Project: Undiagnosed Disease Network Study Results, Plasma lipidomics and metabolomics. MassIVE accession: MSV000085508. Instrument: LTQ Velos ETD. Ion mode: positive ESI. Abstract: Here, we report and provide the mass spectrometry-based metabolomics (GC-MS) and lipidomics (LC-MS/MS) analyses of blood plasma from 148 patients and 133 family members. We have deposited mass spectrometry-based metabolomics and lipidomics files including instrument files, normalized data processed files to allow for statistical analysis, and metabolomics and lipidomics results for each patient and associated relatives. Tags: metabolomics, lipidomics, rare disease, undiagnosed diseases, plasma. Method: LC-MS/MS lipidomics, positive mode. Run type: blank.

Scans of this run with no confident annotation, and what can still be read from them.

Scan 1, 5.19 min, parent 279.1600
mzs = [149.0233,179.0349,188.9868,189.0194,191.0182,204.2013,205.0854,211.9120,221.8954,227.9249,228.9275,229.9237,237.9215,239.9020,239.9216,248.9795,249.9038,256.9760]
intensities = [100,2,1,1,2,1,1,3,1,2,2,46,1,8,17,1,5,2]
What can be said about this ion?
[M+H]+ of C16H22O4; probably Dibutyl phthalate, CCCCOC(=O)c1ccccc1C(=O)OCCCC or a near isomer.
Assigned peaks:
149.0233 C8H5O3+ loss of C8H18O
Possible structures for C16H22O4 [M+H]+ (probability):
Dibutyl phthalate, CCCCOC(=O)c1ccccc1C(=O)OCCCC 0.71
not listed 0.29

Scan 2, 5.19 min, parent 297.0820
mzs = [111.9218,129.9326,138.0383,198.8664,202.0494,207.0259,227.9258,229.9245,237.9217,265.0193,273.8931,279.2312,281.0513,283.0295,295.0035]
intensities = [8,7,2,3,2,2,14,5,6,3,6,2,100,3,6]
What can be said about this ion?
Reads as siloxane background ion. This scan alone may not settle the call.

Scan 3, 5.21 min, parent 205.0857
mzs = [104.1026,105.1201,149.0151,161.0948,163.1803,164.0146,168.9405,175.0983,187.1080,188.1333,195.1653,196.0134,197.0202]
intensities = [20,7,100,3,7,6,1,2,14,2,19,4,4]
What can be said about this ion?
Tentative composition C12H13O3+. This scan alone may not settle the call. Much of the strong signal is not assigned to this ion.

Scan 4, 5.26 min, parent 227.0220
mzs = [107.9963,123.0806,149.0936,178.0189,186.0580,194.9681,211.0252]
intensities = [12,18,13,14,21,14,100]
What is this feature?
Candidate ion formulas, none certain: C9H8ClN2O3+ (40% of fragment height).

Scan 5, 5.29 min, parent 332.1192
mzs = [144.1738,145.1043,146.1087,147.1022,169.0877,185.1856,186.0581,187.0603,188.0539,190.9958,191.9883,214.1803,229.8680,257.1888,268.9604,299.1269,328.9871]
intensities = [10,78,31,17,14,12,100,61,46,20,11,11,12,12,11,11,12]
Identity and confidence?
Small ions: 147.1022 C7H15O3+.

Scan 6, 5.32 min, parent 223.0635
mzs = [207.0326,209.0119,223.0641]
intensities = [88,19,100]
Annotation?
Reads as siloxane background ion.

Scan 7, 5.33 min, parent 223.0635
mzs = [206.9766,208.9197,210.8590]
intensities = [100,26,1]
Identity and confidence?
Reads as siloxane background ion. This scan alone may not settle the call.

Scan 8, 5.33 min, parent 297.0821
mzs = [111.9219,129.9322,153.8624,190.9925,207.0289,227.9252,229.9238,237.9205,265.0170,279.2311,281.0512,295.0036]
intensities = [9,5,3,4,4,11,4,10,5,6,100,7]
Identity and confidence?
Likely Fluzinamide, CNC(=O)N1CC(Oc2cccc(C(F)(F)F)c2)C1 (C12H13F3N2O2, [M+Na]+).
Assigned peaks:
281.0512 C11H9F3N2NaO2+ loss of CH4
Possible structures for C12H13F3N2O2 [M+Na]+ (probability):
Fluzinamide, CNC(=O)N1CC(Oc2cccc(C(F)(F)F)c2)C1 0.87
not listed 0.13

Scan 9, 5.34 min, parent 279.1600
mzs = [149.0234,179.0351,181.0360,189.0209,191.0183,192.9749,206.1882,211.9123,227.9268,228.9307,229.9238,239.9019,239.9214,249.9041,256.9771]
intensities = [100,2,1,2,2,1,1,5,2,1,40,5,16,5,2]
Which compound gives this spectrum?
[M+H]+ of C16H22O4; probably Dibutyl phthalate, CCCCOC(=O)c1ccccc1C(=O)OCCCC or a near isomer.
Assigned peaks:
149.0234 C8H5O3+ loss of C8H18O
Possible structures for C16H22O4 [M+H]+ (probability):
Dibutyl phthalate, CCCCOC(=O)c1ccccc1C(=O)OCCCC 0.71
not listed 0.29

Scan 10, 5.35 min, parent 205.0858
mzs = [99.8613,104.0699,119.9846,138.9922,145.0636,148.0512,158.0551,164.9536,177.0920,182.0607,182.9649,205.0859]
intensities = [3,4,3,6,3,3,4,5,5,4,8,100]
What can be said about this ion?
Tentative composition C12H13O3+. This scan alone may not settle the call.

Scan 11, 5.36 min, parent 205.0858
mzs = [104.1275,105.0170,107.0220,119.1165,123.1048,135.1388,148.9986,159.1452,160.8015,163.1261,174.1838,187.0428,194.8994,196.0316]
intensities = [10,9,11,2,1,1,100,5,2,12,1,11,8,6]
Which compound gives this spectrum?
Tentative composition C12H13O3+. This scan alone may not settle the call. Much of the strong signal is not assigned to this ion.

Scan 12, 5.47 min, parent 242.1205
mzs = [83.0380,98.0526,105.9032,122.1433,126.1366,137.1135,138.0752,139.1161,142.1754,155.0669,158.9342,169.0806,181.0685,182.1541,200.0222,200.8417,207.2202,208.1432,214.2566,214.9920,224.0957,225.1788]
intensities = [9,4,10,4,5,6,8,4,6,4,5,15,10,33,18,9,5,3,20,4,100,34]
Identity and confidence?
Tentative composition C12H20NO2S+. This scan alone may not settle the call. Much of the strong signal is not assigned to this ion.

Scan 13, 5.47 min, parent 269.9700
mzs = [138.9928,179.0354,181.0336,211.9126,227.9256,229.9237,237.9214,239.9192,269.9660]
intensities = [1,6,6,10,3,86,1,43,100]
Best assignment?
Reads as inorganic or metal-containing ion.

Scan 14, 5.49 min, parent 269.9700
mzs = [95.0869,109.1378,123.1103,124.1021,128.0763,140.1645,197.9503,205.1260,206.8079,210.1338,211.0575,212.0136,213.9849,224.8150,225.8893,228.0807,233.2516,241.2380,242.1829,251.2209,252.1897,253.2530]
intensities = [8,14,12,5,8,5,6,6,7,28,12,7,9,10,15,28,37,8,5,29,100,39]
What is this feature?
Reads as inorganic or metal-containing ion. This scan alone may not settle the call.

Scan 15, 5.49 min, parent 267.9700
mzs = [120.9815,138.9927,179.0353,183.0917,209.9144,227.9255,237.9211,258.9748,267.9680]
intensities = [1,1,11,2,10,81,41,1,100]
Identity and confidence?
Reads as inorganic or metal-containing ion.

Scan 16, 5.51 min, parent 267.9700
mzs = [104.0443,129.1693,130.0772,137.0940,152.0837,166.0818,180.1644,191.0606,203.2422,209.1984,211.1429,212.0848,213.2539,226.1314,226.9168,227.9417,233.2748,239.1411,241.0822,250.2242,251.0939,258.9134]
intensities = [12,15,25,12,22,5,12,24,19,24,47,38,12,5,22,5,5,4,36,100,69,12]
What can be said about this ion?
Reads as inorganic or metal-containing ion. This scan alone may not settle the call.

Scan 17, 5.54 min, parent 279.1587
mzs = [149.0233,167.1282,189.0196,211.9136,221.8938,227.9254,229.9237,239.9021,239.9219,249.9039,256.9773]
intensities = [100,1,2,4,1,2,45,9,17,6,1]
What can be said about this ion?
[M+H]+ of C16H22O4; probably Dibutyl phthalate, CCCCOC(=O)c1ccccc1C(=O)OCCCC or a near isomer.
Assigned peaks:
149.0233 C8H5O3+ loss of C8H18O
Possible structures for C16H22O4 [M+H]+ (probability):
Dibutyl phthalate, CCCCOC(=O)c1ccccc1C(=O)OCCCC 0.71
not listed 0.29

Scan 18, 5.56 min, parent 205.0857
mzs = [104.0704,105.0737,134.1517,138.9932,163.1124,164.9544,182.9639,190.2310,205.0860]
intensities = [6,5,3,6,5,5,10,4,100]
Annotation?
Tentative composition C12H13O3+. This scan alone may not settle the call.

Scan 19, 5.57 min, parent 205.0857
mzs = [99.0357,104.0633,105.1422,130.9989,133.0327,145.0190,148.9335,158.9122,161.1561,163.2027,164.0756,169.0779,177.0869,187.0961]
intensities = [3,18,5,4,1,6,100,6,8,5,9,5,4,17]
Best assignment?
Tentative composition C12H13O3+. This scan alone may not settle the call. Much of the strong signal is not assigned to this ion.

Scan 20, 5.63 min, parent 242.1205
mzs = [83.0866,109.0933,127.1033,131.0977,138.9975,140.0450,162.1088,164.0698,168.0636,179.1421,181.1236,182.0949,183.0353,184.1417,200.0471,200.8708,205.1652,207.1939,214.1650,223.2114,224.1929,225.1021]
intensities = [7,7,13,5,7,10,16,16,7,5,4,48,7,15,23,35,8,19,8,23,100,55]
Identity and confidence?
Tentative composition C12H20NO2S+. This scan alone may not settle the call. Much of the strong signal is not assigned to this ion.

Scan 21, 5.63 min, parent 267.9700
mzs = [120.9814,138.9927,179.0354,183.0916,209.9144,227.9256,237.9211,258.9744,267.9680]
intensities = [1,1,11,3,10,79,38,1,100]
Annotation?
Reads as inorganic or metal-containing ion.

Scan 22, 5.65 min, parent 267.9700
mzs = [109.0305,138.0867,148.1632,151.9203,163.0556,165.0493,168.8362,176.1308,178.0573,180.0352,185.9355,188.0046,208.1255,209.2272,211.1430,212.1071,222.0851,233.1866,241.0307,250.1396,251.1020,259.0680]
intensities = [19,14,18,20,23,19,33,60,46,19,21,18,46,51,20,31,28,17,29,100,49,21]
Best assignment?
Reads as inorganic or metal-containing ion. This scan alone may not settle the call.
